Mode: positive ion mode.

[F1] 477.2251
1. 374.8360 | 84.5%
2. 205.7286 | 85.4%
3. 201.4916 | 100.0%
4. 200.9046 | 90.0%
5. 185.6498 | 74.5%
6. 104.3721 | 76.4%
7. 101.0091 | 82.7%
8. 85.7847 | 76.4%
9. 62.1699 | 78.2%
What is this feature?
Tentative composition C24H38KO7+. Another ion of the same compound would help confirm this. Much of the strong signal is not assigned to this ion.

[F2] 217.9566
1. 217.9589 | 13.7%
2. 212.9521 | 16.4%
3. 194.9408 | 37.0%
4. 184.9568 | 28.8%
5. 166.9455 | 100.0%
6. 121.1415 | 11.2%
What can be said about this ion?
Reads as inorganic or metal-containing ion.

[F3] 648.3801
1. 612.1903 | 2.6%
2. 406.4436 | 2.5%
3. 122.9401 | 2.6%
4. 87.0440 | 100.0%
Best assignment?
Tentative composition C28H58NO15+. Class: Carboxylic acids and derivatives.

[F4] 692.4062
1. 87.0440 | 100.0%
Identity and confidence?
Tentative composition C30H62NO16+. Class: Carboxylic acids and derivatives.

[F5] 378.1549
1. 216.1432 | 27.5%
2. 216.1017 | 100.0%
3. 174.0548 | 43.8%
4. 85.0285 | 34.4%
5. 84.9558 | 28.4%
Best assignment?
Mass differences fit C6H10O5 to 216.1017. Fragment formulas: 216.1017 C13H14NO2+, 174.0548 C10H8NO2+, 85.0285 C4H5O2+. Ion C19H24NO7+, likely [M+H]+ of C19H23NO7; structure open.

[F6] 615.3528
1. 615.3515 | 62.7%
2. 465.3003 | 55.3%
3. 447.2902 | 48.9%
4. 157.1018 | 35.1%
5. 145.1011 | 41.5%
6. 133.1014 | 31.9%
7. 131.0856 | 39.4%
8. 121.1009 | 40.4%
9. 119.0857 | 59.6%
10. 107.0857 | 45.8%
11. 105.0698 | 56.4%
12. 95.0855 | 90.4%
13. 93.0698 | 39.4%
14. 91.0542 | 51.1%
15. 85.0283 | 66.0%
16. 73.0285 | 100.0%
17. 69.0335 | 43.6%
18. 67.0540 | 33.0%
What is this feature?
Fragments: 465.3003 C30H41O4+, 119.0857 C9H11+, 105.0698 C8H9+, 95.0855 C7H11+, 85.0283 C4H5O2+, 73.0285 C3H5O2+. Tentative composition C35H51O9+.
Structure candidates for C35H50O9 [M+H]+, most likely first: CC1CC2(OC(=O)C3(C)OC23)OC2CC3(C)C4CCC5C(C)(C)C(OC6OCC(O)C(O)C6O)CCC56CC46C=CC3(C)C12: 10%; none of these: 90%

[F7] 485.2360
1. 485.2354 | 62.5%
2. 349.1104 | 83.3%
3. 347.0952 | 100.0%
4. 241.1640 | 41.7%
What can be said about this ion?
Ion C22H38NaO10+, likely [M+Na]+ of C22H38O10; structure open.
Structure candidates for C22H38O10 [M+Na]+, most likely first: Linalool-3-Rutinoside, C=CC(C)(CCC=C(C)C)OC1OC(COC2OC(C)C(O)C(O)C2O)C(O)C(O)C1O: 42%; C=CC(C)(CCC=C(C)C)OC1OC(CO)C(O)C(O)C1OC1OC(C)C(O)C(O)C1O: 4%; none of these: 54%

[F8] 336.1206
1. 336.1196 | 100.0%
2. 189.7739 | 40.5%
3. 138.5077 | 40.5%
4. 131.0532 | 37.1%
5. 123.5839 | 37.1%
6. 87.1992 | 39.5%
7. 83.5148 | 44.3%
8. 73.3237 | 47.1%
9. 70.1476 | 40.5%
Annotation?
Composition C18H19NNaO4+; not identified further. Another ion of the same compound would help confirm this. Much of the strong signal is not assigned to this ion.

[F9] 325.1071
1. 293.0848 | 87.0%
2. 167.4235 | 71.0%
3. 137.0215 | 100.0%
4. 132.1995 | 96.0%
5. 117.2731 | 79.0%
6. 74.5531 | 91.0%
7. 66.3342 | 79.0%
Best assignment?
Tentative composition C19H17O5+. Another ion of the same compound would help confirm this. Much of the strong signal is not assigned to this ion.

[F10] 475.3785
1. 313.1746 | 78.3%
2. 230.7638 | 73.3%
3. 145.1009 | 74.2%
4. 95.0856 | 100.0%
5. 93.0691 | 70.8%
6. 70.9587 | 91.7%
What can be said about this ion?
Peaks explained: 145.1009 C11H13+, 95.0856 C7H11+, 93.0691 C7H9+. Tentative composition C30H51O4+.
Structure candidates for C30H50O4 [M+H]+, most likely first: Soyasapogenol A, CC1(C)CC2C3=CCC4C5(C)CCC(O)C(C)(CO)C5CCC4(C)C3(C)CCC2(C)C(O)C1O: 11%; Sitakisogenin, CC1(C)CC2C3=CCC4C5(C)CCC(O)C(C)(C)C5CCC4(C)C3(C)CC(O)C2(CO)CC1O: 4%; none of these: 85%

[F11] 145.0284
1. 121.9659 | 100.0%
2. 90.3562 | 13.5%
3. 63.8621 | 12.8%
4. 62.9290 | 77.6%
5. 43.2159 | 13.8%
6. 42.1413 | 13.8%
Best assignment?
Reads as inorganic or metal-containing ion.

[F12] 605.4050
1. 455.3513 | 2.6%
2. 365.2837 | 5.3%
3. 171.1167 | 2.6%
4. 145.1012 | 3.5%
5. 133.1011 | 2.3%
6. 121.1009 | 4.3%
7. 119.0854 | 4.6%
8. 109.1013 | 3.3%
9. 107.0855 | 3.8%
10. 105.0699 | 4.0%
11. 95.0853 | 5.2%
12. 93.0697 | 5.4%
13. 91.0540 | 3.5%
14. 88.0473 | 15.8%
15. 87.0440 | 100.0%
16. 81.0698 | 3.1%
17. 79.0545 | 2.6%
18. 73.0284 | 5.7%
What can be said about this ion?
Assigned ions: 87.0440 C4H7O2+, 73.0284 C3H5O2+. Tentative composition C35H57O8+.

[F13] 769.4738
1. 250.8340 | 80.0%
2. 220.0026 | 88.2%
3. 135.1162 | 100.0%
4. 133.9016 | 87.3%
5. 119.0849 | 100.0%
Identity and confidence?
Tentative composition C41H69O13+. Another ion of the same compound would help confirm this. Much of the strong signal is not assigned to this ion.

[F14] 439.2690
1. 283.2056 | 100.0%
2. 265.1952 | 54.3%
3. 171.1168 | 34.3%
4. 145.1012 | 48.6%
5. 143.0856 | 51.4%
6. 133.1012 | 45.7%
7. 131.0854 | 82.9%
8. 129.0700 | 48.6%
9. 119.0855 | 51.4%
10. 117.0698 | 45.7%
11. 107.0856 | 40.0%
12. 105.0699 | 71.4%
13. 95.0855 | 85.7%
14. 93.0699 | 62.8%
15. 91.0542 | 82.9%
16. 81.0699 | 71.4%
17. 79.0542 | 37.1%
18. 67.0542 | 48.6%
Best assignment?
Fragment formulas: 131.0854 C10H11+, 95.0855 C7H11+, 91.0542 C7H7+, 81.0699 C6H9+. Ion C24H39O7+, likely [M+H]+ of C24H38O7; structure open.

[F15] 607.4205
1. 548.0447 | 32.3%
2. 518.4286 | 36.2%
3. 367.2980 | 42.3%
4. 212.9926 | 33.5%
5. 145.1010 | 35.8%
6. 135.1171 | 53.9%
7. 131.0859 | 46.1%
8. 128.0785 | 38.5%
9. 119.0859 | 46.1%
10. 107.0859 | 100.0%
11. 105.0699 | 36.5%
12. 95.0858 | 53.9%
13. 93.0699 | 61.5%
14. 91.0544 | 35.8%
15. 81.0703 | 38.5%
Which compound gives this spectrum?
Assigned ions: 135.1171 C10H15+, 107.0859 C8H11+, 95.0858 C7H11+, 93.0699 C7H9+. Tentative composition C35H59O8+.

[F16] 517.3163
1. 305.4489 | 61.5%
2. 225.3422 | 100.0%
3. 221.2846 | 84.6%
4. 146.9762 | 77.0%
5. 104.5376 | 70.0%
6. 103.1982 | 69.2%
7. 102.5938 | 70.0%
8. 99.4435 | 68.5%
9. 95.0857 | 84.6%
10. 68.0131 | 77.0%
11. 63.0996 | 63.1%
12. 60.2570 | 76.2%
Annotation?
Tentative composition C30H45O7+. Another ion of the same compound would help confirm this. Much of the strong signal is not assigned to this ion.

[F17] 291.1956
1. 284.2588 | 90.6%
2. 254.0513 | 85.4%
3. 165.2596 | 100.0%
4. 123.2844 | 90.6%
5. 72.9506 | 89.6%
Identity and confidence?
Tentative composition C18H27O3+. Another ion of the same compound would help confirm this. Much of the strong signal is not assigned to this ion.

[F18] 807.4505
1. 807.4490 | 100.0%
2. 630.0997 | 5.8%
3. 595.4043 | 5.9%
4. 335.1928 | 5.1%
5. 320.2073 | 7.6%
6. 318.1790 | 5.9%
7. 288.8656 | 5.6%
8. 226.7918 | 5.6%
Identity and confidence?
Composition C41H68NaO14+; not identified further. Another ion of the same compound would help confirm this.

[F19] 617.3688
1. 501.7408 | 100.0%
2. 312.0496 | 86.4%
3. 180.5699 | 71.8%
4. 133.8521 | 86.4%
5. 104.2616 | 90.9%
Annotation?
Tentative composition C35H53O9+. Another ion of the same compound would help confirm this. Much of the strong signal is not assigned to this ion.

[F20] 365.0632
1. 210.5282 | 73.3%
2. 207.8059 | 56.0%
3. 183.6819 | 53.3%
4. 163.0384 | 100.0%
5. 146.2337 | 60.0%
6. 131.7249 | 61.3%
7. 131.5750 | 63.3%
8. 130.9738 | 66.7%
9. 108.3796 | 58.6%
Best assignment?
Tentative composition C18H14NaO7+. Much of the strong signal is not assigned to this ion.

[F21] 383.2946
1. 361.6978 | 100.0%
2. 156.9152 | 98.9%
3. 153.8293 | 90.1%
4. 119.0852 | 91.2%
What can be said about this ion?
Composition C26H39O2+; not identified further. Possibly formed in the source. Much of the strong signal is not assigned to this ion.

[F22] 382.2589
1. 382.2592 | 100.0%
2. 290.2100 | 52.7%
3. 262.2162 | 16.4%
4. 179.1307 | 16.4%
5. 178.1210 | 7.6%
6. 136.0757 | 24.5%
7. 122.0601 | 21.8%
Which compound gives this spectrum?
Tentative composition C21H36NO5+.

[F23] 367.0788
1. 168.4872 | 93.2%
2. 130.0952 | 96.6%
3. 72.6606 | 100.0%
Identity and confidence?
Composition C18H16NaO7+; not identified further. Another ion of the same compound would help confirm this.

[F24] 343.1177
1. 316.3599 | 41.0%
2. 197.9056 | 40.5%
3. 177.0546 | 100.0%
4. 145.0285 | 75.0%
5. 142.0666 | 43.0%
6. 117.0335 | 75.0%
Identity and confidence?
Tentative composition C19H19O6+.

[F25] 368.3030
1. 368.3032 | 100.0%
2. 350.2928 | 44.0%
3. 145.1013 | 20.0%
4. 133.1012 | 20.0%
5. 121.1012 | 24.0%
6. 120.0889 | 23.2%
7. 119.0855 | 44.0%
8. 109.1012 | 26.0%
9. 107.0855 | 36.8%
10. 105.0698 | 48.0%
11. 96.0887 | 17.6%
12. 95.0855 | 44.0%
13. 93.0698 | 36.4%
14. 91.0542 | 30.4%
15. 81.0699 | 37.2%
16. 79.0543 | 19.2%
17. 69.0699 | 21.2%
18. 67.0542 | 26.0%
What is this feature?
Mass differences fit H2O to 350.2928. Composition C26H39O+; not identified further. The selected precursor is its M+1 isotope peak.
